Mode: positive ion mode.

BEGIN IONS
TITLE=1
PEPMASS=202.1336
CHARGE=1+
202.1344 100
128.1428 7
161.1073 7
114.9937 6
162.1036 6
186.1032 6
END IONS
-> Ion formula C12H16N3+; adduct and structure open. A better scan would help confirm this. Estimated probability 0.92. Elutes at 485 s.
Peak formulas, by exact mass: 202.1344: precursor | 186.1032: C11H12N3+ (CH4 lost) | 162.1036: C9H12N3+ (C3H4 lost) | 161.1073: C10H13N2+ (C2H3N lost)

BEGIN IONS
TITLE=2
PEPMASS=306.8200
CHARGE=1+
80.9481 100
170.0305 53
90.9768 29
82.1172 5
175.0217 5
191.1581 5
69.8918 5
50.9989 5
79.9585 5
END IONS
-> Reads as inorganic or metal-containing ion. Estimated probability 0.80. Elutes at 482 s.

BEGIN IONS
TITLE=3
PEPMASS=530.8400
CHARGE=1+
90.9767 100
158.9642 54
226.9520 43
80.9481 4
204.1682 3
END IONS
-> Reads as salt cluster ion (C5H9O12Cl2Na7K+). Estimated probability 0.85. Elutes at 487 s.

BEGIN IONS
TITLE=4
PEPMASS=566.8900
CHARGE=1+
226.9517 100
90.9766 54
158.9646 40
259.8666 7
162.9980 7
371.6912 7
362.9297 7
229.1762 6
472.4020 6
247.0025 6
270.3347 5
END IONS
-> Reads as inorganic or metal-containing ion. Estimated probability 0.80. Elutes at 485 s.

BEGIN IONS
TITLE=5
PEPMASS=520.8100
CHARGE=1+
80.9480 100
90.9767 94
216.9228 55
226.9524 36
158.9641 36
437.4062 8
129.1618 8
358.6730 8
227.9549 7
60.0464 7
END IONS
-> Reads as inorganic or metal-containing ion. Estimated probability 0.80. Elutes at 483 s.

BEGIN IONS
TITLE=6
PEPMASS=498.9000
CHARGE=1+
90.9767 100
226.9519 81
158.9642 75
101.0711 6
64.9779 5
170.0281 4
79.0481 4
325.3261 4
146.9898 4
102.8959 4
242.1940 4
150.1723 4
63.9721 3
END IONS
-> Reads as salt cluster ion (C7H3O10F6Na6+). Estimated probability 0.96. Elutes at 483 s.

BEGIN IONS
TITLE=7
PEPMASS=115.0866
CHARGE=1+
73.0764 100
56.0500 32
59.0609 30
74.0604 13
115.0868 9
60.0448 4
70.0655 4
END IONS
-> Likely formula C5H10N2O ([M+H]+, ion C5H11N2O+). Estimated probability 0.90. Elutes at 484 s.
Chance of each structure for C5H10N2O [M+H]+: N-(1-aminopropylidene)acetamide, CCC(N)=NC(C)=O (0.10) | N-ethanimidoyl-N-methylacetamide, CC(=N)N(C)C(C)=O (0.05) | other (0.85)
Peak formulas, by exact mass: 115.0868: precursor | 74.0604: C3H8NO+ (C2H3N lost) | 73.0764: C3H9N2+ (C2H2O lost) | 59.0609: C2H7N2+ (C3H4O lost) | 56.0500: C3H6N+ (C2H5NO lost)

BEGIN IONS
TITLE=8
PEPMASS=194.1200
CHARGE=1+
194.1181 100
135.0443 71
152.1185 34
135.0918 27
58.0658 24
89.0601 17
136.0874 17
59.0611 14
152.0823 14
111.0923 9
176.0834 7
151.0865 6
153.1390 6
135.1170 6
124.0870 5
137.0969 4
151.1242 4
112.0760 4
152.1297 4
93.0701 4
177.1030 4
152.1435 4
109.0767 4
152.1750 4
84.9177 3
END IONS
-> Likely formula C11H15NO2 ([M+H]+, ion C11H16NO2+). Estimated probability 0.85. Elutes at 483 s.
Peak formulas, by exact mass: 194.1181: precursor | 136.0874: C9H12O+• | 135.1170: C10H15+ (CHNO2 lost) | 135.0443: C8H7O2+ (C3H9N lost) | 112.0760: C6H10NO+ (C5H6O lost) | 93.0701: C7H9+ | 58.0658: C3H8N+

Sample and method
Acquired on: Q Exactive
Preparation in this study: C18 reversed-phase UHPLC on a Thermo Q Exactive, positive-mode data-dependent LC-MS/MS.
Run type: standard
Method: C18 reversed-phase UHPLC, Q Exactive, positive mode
Material: standard mix
Study: EMP 500 Metabolomics
Keywords: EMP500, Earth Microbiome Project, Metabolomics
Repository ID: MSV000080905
